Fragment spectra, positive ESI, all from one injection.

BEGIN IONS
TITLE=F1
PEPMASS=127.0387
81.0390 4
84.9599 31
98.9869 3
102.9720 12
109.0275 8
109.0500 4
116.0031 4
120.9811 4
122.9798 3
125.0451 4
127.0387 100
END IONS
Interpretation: Likely inorganic or metal-containing ion. Retention 41 s.

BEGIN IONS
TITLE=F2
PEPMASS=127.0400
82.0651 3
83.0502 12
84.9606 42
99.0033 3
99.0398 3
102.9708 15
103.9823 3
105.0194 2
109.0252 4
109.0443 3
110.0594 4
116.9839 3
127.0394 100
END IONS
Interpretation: Best ion formula, uncertain: C6H7O3+. Retention 78 s.

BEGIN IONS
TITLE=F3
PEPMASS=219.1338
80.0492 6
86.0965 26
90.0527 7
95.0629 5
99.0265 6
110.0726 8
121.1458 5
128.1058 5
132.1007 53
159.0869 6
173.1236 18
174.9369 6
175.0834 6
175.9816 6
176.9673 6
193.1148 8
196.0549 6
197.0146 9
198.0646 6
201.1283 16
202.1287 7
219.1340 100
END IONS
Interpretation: Best ion formula, uncertain: C9H19N2O4+. Retention 36 s.

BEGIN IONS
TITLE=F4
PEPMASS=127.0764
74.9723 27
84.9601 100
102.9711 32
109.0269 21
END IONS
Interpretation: Best ion formula, uncertain: C7H11O2+. A better scan would help confirm this. Retention 82 s.

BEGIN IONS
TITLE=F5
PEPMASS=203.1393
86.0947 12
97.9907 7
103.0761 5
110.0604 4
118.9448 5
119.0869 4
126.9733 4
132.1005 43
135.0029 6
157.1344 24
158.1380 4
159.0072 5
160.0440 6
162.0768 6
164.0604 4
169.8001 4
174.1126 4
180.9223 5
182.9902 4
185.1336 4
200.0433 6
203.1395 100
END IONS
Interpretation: C9H19N2O3+; most likely C9H18N2O3 as [M+H]+. No structure assigned. Retention 40 s.

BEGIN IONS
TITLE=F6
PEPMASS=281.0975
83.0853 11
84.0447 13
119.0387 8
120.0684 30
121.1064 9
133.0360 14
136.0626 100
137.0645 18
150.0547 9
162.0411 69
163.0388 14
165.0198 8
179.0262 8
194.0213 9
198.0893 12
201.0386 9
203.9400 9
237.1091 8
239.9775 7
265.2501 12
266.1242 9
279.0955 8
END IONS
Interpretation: Small ions: 84.0447 C4H6NO+, 83.0853 C6H11+. No formula scored well. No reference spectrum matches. Retention 59 s.

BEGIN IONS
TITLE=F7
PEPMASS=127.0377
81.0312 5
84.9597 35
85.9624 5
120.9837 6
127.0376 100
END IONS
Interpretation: Likely inorganic or metal-containing ion. A better scan would help confirm this. Retention 76 s.

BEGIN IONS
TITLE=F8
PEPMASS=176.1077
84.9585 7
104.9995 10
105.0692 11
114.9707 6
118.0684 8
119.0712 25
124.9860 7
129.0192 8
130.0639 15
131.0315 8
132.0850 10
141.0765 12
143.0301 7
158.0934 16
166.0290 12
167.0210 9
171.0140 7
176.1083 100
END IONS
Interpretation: Composition C11H14NO+; not identified further. A better scan would help confirm this. Retention 42 s.

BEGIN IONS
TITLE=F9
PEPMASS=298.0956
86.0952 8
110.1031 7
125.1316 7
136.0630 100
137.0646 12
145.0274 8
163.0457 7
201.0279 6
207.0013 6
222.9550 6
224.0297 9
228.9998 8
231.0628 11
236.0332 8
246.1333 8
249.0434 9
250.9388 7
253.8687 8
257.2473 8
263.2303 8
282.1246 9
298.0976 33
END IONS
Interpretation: Tentatively 5'-methylthioadenosine, CSCC1OC(n2cnc3c(N)ncnc32)C(O)C1O (C11H15N5O3S, [M+H]+). A better scan would help confirm this. Retention 65 s.
Fragment ions: m/z 136.0630 C7H8N2O+•; m/z 249.0434 C10H9N4O2S+ (CH7NO lost); m/z 298.0976 precursor
Chance of each structure for C11H15N5O3S [M+H]+: 5'-methylthioadenosine, CSCC1OC(n2cnc3c(N)ncnc32)C(O)C1O (0.51); CSC1C(O)C(CO)OC1n1cnc2c(N)ncnc21 (0.10); CC1(n2cnc3c(N)ncnc32)OC(CO)C(O)C1S (0.04); other (0.35)

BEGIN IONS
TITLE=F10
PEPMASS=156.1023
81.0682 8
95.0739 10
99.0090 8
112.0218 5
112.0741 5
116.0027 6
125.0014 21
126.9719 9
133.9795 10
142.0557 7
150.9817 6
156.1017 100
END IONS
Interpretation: Composition C8H14NO2+; not identified further. A better scan would help confirm this. Retention 52 s.

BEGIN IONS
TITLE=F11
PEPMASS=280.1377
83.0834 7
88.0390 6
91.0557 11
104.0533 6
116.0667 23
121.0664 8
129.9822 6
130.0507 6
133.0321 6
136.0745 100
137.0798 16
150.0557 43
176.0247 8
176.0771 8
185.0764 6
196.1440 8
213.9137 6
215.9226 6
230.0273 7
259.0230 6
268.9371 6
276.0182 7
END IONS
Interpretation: Small ions: 88.0390 C3H6NO2+. No formula scored well. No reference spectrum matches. Retention 44 s.

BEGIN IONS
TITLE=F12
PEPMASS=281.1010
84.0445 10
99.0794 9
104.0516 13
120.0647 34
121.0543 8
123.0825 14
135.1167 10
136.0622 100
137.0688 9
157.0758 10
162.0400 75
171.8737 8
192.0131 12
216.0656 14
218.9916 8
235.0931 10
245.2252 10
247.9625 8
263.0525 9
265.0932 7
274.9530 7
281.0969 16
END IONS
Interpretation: Best ion formula, uncertain: C10H13N6O4+. Retention 59 s.
Fragment ions: m/z 84.0445 C4H6NO+ (C6H7N5O3 lost); m/z 136.0622 C5H6N5+ (C5H7NO4 lost); m/z 235.0931 C9H11N6O2+ (CH2O2 lost); m/z 281.0969 precursor
Chance of each structure for C10H12N6O4 [M+H]+: 3-hydroxy-2-(7H-purin-6-ylcarbamoylamino)butanoic acid, CC(O)C(NC(=O)Nc1ncnc2nc[nH]c12)C(=O)O (0.22); other (0.78)

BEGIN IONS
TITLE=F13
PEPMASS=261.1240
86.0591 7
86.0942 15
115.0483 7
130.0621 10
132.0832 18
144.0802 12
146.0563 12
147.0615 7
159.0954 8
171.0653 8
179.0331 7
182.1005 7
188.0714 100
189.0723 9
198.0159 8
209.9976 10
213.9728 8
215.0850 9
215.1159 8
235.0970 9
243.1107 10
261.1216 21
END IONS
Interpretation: C14H17N2O3+; most likely C14H16N2O3 as [M+H]+. No structure assigned. Retention 79 s.
Fragment ions: m/z 86.0591 C4H8NO+ (C10H9NO2 lost); m/z 144.0802 C10H10N+ (C4H7NO3 lost); m/z 188.0714 C11H10NO2+ (C3H7NO lost); m/z 261.1216 precursor

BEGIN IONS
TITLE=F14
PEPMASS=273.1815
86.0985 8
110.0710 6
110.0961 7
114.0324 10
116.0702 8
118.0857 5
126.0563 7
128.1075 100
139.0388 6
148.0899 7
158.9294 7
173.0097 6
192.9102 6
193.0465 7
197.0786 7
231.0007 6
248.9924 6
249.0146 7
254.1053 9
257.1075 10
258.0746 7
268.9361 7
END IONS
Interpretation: Best ion formula, uncertain: C13H25N2O4+. Class: Carboxylic acids and derivatives. Retention 48 s.
Fragment ions: m/z 110.0961 C7H12N+ (C6H13NO4 lost); m/z 116.0702 C5H10NO2+ (C8H15NO2 lost); m/z 118.0857 C5H12NO2+ (C8H13NO2 lost); m/z 128.1075 C7H14NO+ (C6H11NO3 lost); m/z 139.0388 C7H7O3+ (C6H18N2O lost)

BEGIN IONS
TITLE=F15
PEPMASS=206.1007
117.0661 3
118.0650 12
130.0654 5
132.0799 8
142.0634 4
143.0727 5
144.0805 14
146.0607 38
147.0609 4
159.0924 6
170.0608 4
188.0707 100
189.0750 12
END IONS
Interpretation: Small ions: 144.0805 C10H10N+, 130.0654 C9H8N+, 118.0650 C8H8N+. No formula scored well. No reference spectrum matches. Retention 59 s.

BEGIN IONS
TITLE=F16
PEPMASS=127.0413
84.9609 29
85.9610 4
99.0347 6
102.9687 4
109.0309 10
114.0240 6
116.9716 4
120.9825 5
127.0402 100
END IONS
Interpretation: Likely inorganic or metal-containing ion. Retention 85 s.

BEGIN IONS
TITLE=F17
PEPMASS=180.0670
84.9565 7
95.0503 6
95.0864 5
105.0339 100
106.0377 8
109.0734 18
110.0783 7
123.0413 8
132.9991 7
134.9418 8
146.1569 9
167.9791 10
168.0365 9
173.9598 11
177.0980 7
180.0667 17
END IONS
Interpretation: Composition C9H10NO3+; not identified further. A better scan would help confirm this. Retention 88 s.
Fragment ions: m/z 105.0339 C7H5O+ (C2H5NO2 lost); m/z 180.0667 precursor

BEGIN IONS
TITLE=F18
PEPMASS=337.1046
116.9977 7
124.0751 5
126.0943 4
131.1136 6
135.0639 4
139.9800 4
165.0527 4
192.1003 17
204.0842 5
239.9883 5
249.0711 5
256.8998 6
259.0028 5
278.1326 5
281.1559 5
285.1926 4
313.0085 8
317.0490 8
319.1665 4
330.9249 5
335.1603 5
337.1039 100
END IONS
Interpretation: Best ion formula, uncertain: C18H18NaO5+. Another ion of the same compound would help confirm this. Retention 44 s.

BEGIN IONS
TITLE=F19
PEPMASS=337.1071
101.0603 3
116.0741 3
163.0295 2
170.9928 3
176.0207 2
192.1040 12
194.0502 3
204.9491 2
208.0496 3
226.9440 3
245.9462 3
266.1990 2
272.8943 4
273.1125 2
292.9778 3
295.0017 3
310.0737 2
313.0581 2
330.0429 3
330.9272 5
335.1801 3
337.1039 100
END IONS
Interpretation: Best ion formula, uncertain: C18H18NaO5+. Another ion of the same compound would help confirm this. Retention 74 s.

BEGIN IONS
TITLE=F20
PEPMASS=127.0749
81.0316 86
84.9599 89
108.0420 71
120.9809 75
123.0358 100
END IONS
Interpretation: Best ion formula, uncertain: C7H11O2+. Retention 83 s.

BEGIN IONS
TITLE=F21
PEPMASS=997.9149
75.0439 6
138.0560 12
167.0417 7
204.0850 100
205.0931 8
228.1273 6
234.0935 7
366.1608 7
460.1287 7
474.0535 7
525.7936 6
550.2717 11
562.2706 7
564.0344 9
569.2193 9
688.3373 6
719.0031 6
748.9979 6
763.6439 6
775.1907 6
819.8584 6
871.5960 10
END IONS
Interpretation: Small ions: 138.0560 C7H8NO2+, 75.0439 C3H7O2+. No formula scored well. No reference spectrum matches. Retention 38 s.

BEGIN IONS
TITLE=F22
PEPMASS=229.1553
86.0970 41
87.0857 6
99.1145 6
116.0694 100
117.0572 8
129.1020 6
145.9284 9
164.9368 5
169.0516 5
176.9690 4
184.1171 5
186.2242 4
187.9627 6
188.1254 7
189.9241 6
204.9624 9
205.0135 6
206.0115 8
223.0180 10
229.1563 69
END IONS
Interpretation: Composition C11H21N2O3+; not identified further. A better scan would help confirm this. Retention 63 s.

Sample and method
Organism: Homo sapiens
Instrument: impact
Preparation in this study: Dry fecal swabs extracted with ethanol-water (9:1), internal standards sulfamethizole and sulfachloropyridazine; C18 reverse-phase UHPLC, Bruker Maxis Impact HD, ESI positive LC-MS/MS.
Extract: ethanol-water (9:1)
Material: feces
Clinical group: healthy
Time: day 0
Method: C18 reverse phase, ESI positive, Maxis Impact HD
Study: Malawi Legume Study
Keywords: Stool, metabolomics
